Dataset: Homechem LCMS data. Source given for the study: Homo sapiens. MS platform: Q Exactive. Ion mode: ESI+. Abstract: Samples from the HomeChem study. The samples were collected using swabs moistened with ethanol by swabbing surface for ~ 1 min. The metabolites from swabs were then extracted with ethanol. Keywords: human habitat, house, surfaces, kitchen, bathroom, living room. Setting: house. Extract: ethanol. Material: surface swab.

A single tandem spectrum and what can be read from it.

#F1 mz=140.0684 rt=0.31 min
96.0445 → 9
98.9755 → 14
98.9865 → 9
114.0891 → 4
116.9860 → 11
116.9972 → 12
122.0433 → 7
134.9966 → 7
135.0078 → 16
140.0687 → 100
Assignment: The ion is C5H11NNaO2+. Another ion of the same compound would help confirm this.
